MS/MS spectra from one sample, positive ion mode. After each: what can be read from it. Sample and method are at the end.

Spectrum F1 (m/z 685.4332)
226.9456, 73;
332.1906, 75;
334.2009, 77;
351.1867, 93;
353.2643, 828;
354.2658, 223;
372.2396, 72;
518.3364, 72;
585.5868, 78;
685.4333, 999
Best ion formula, uncertain: C42H63NaO4P+. Another ion of the same compound would help confirm this. Observed at 8.5 min.

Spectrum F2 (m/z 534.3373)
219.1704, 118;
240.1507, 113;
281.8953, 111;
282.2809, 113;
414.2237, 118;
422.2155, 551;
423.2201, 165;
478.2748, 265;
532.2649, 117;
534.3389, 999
Precursor loses C4H8 to 478.2748. No confident formula. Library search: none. Observed at 8.5 min.

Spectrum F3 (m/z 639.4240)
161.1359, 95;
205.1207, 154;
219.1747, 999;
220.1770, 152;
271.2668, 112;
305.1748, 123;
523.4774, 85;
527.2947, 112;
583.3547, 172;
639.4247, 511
Best ion formula, uncertain: C39H59O7+. Another ion of the same compound would help confirm this. Estimated probability 0.66. Observed at 8.6 min.
Annotated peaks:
639.4247 C39H59O7+ precursor
527.2947 C31H43O7+
305.1748 C18H25O4+
219.1747 C15H23O+
205.1207 C13H17O2+

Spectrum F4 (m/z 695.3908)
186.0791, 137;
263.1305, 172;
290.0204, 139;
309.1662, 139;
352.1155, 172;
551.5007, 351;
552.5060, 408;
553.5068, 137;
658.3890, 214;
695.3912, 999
Best ion formula, uncertain: C39H60KO8+. Another ion of the same compound would help confirm this. Observed at 8.6 min.

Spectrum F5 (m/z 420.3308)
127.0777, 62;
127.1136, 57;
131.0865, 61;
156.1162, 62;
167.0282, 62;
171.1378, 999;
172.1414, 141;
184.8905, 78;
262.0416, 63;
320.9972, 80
Best ion formula, uncertain: C22H46NO6+. Estimated probability 0.54. Observed at 8.6 min.
Annotated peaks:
171.1378 C10H19O2+

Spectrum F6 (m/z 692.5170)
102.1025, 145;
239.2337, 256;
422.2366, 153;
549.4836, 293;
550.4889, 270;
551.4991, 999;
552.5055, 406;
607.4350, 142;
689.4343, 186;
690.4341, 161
Best ion formula, uncertain: C37H75NO8P+. This scan alone may not settle the call. Observed at 8.7 min.

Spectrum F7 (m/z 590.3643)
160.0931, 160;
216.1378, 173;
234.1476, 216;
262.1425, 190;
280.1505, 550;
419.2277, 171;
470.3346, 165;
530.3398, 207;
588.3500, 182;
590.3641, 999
Precursor loses C2H4O2 to 530.3398. No confident formula. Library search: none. Observed at 8.8 min.

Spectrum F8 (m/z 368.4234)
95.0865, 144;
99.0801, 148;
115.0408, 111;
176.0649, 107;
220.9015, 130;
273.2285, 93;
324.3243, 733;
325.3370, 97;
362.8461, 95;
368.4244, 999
Best ion formula, uncertain: C25H54N+. This scan alone may not settle the call. Observed at 8.8 min.

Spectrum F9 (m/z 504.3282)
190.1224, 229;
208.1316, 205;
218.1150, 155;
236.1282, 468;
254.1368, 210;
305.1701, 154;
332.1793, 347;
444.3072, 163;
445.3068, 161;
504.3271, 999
Precursor loses C2H4O2 to 444.3072. No confident formula. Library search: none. Observed at 8.8 min.

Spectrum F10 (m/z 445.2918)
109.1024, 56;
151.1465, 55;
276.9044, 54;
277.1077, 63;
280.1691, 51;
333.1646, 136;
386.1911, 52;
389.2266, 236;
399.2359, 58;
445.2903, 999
Best ion formula, uncertain: C25H42NaO5+. Another ion of the same compound would help confirm this. Observed at 9.0 min.

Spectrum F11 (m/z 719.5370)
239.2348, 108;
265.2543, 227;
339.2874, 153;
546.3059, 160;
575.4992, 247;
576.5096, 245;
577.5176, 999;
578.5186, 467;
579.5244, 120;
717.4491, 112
No confident formula. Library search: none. Observed at 9.0 min.

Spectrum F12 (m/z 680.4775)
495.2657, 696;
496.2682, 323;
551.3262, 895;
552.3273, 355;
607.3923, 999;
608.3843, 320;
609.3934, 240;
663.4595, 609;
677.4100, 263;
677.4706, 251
Best ion formula, uncertain: C42H67NO4P+. Observed at 9.3 min.

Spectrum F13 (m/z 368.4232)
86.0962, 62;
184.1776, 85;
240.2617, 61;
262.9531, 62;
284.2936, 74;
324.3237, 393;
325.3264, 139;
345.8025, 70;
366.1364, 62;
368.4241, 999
Best ion formula, uncertain: C25H54N+. This scan alone may not settle the call. Observed at 9.3 min.

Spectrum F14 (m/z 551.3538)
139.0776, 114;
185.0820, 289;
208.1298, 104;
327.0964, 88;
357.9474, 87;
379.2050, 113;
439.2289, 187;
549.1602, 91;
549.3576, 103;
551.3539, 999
Best ion formula, uncertain: C29H52NaO8+. This scan alone may not settle the call. Observed at 9.4 min.

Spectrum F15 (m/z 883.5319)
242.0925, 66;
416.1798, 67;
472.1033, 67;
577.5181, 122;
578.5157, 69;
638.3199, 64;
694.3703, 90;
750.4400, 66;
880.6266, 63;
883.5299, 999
Best ion formula, uncertain: C45H81NaO13P+. Another ion of the same compound would help confirm this. Estimated probability 0.72. Observed at 9.5 min.

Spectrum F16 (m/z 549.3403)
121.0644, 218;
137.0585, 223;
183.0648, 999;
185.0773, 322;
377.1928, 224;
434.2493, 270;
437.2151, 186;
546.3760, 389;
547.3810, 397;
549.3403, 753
No confident formula. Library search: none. Observed at 9.5 min.

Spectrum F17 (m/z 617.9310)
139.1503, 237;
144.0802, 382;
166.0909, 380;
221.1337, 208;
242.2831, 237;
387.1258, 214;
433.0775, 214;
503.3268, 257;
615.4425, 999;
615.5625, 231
Small ions: 144.0802 C10H10N+. No confident formula. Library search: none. Observed at 9.6 min.

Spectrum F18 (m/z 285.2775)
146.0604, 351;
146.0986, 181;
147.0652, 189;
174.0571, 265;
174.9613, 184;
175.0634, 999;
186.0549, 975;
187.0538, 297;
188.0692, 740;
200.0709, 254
No confident formula. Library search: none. Observed at 9.6 min.

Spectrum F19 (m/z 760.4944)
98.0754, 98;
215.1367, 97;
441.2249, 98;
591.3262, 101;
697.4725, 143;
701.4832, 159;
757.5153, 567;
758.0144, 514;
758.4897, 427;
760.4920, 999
No confident formula. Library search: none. Observed at 9.7 min.

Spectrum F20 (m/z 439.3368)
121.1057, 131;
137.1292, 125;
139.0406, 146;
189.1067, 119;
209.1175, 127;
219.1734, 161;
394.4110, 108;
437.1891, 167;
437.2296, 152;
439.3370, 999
Best ion formula, uncertain: C24H48NaO5+. Another ion of the same compound would help confirm this. Observed at 9.7 min.

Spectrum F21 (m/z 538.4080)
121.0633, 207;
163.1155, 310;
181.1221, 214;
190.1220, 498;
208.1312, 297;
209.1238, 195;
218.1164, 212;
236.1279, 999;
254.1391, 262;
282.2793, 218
Best ion formula, uncertain: C31H56NO6+. This scan alone may not settle the call. Estimated probability 0.84. Observed at 9.8 min.
Annotated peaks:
282.2793 C18H36NO+
254.1391 C13H20NO4+
236.1279 C13H18NO3+
218.1164 C13H16NO2+
208.1312 C12H18NO2+
190.1220 C12H16NO+
181.1221 C11H17O2+
121.0633 C8H9O+

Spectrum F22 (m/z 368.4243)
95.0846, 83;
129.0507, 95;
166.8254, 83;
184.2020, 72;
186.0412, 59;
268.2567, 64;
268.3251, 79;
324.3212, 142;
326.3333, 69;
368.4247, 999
Best ion formula, uncertain: C25H54N+. This scan alone may not settle the call. Observed at 9.8 min.

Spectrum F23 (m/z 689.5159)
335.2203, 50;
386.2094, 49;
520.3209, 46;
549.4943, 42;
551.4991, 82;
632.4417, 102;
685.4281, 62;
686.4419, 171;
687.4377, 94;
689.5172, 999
No confident formula. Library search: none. Observed at 10.0 min.

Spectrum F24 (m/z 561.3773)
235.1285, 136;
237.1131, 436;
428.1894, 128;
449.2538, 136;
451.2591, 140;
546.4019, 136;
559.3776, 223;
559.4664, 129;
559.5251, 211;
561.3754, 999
No confident formula. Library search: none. Observed at 10.0 min.

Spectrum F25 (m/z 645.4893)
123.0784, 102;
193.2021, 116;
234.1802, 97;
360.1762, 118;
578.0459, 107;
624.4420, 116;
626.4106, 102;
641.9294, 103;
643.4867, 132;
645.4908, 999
Best ion formula, uncertain: C34H70NaO9+. Another ion of the same compound would help confirm this. Observed at 10.1 min.

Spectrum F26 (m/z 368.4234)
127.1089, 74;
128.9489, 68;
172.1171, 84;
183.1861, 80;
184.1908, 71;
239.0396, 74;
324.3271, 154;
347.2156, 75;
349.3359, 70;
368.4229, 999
Best ion formula, uncertain: C25H54N+. This scan alone may not settle the call. Observed at 10.3 min.

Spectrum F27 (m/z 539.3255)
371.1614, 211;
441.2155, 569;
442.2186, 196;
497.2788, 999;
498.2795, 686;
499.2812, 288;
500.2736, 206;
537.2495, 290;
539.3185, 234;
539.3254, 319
The ion is C31H49NaO4P+. Another ion of the same compound would help confirm this. Much of the strong signal is not assigned to this ion. Observed at 10.4 min.

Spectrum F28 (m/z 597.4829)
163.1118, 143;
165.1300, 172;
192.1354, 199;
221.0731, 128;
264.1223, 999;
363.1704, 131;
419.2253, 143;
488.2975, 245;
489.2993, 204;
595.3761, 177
Best ion formula, uncertain: C34H65N2O6+. Another ion of the same compound would help confirm this. Estimated probability 0.70. Observed at 10.4 min.
Annotated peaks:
264.1223 C14H18NO4+
163.1118 C11H15O+

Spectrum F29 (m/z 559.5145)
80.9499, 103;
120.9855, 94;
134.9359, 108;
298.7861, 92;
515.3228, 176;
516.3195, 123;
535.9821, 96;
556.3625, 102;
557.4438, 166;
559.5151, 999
Best ion formula, uncertain: C34H68N2NaO2+. Another ion of the same compound would help confirm this. Observed at 10.5 min.

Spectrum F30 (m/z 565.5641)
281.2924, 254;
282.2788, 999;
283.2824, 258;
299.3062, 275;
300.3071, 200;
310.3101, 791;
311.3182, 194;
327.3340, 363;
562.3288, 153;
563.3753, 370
Best ion formula, uncertain: C36H73N2O2+. Much of the strong signal is not assigned to this ion. Observed at 10.5 min.

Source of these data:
Sample origin: Pseudomonas aeruginosa
MS platform: maXis
Preparation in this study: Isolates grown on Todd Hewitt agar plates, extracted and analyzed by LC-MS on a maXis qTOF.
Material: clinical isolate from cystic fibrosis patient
Medium: Todd Hewitt agar
Data set: CF Strains Todd Hewitt Agar
Keywords: Cystic fibrosis, bacterial isolates
Accession: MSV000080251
